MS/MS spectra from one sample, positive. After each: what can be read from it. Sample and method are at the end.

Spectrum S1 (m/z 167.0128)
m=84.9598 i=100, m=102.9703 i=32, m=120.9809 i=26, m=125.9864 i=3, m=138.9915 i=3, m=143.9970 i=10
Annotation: Likely inorganic or metal-containing ion. RT 526 s.

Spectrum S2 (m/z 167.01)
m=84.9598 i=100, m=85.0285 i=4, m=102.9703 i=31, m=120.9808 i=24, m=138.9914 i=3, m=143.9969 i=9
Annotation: Reads as calcium adduct ion (CaC3H8N2O2Na+). RT 496 s.

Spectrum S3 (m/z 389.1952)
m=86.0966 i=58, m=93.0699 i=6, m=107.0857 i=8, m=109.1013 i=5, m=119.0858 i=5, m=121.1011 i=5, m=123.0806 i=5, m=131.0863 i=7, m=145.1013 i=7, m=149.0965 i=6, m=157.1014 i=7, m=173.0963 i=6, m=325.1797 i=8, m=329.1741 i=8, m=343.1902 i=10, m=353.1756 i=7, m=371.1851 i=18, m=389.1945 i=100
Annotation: Small ions: 149.0965 C10H13O+, 131.0863 C10H11+, 123.0806 C8H11O+, 121.1011 C9H13+, 119.0858 C9H11+, 109.1013 C8H13+, 107.0857 C8H11+, 93.0699 C7H9+, 86.0966 C5H12N+. No confident formula. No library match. RT 477 s.

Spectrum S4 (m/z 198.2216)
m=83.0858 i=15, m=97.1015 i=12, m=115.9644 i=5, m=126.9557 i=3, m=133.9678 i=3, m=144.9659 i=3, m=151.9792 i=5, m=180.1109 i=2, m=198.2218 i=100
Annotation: Small ions: 97.1015 C7H13+, 83.0858 C6H11+. No confident formula. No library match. RT 514 s.

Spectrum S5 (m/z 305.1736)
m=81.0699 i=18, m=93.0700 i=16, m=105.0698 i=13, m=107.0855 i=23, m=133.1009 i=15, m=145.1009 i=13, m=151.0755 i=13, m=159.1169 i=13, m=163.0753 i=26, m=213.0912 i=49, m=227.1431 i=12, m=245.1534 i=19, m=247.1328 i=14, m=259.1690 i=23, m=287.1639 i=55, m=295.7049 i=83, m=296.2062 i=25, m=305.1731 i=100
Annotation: Small ions: 107.0855 C8H11+, 105.0698 C8H9+, 93.0700 C7H9+, 81.0699 C6H9+. No confident formula. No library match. RT 502 s.

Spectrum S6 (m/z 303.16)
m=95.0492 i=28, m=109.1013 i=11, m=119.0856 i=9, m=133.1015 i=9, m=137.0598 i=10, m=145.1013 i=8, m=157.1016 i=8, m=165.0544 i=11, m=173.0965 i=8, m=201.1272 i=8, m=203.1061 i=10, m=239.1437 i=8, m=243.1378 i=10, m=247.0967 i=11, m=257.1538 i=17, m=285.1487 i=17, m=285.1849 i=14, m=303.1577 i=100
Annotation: Small ions: 119.0856 C9H11+, 109.1013 C8H13+, 95.0492 C6H7O+. No confident formula. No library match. RT 476 s.

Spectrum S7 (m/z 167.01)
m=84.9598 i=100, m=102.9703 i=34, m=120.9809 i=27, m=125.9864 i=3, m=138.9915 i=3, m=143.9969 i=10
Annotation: Reads as calcium adduct ion (CaC3H8N2O2Na+). RT 544 s.

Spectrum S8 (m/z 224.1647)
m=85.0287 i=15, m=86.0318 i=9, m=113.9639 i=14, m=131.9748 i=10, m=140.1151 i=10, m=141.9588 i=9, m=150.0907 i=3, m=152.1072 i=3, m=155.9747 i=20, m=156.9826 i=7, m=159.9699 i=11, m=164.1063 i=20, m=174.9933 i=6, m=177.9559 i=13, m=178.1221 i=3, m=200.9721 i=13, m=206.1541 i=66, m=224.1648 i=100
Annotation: Small ions: 85.0287 C4H5O2+. No confident formula. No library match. RT 479 s.

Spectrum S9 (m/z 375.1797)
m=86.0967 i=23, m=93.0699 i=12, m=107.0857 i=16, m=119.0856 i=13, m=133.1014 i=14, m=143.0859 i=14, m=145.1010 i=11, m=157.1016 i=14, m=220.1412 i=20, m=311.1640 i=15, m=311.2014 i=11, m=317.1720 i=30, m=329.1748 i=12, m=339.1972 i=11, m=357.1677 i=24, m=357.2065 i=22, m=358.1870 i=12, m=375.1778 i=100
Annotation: Small ions: 143.0859 C11H11+, 119.0856 C9H11+, 107.0857 C8H11+, 93.0699 C7H9+, 86.0967 C5H12N+. No confident formula. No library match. RT 476 s.

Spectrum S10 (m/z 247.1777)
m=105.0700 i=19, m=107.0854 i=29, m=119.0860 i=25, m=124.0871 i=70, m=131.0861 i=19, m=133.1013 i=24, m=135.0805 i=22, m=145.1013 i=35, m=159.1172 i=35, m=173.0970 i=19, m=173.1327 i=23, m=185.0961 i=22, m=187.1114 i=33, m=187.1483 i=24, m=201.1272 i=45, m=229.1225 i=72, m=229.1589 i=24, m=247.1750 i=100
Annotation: Small ions: 107.0854 C8H11+. No confident formula. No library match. RT 506 s.

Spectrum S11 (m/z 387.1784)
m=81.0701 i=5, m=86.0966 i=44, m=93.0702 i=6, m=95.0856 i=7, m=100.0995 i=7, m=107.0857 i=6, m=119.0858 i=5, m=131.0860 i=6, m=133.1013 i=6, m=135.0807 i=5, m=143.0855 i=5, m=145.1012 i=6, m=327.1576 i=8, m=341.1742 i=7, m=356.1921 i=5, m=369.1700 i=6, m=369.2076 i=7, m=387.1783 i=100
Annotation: Small ions: 143.0855 C11H11+, 135.0807 C9H11O+, 131.0860 C10H11+, 119.0858 C9H11+, 107.0857 C8H11+, 95.0856 C7H11+, 93.0702 C7H9+, 86.0966 C5H12N+, 81.0701 C6H9+. No confident formula. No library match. RT 483 s.

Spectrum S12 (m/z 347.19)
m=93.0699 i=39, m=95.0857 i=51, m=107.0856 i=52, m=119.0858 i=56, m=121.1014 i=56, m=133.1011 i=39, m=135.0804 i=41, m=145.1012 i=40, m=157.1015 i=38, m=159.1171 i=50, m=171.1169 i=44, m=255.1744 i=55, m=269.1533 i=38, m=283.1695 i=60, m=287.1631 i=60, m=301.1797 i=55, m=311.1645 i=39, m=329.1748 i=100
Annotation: Reads as calcium adduct ion (CaC16H34NO2Cl+). RT 526 s.

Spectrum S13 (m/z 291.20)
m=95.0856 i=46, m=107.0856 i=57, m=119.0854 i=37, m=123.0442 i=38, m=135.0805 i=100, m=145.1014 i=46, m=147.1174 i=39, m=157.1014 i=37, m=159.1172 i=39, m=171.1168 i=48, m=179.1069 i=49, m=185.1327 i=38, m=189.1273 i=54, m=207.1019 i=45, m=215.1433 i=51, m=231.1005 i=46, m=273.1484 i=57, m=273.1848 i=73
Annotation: No confident formula. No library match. RT 488 s.

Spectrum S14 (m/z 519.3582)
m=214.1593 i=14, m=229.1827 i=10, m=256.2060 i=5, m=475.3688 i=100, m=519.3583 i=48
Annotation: No confident formula. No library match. RT 524 s.

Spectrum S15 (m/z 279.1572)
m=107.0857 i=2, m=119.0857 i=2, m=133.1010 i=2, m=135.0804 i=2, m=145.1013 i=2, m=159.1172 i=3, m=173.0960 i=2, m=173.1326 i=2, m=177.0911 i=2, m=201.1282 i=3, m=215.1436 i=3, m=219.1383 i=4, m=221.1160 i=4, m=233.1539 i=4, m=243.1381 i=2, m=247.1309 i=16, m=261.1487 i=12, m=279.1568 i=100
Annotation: Small ions: 173.1326 C13H17+, 135.0804 C9H11O+, 107.0857 C8H11+. No confident formula. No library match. RT 475 s.

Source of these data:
Source given for the study: environmental samples
Mass spectrometer: Q Exactive
Study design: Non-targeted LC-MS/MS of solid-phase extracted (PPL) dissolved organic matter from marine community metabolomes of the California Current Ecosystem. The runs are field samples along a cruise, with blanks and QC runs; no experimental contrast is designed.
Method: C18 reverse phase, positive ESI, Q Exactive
Material: seawater dissolved organic matter
Extract: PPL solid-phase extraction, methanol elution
Latitude and longitude as deposited: 34.85 N, 121.41 W
Project: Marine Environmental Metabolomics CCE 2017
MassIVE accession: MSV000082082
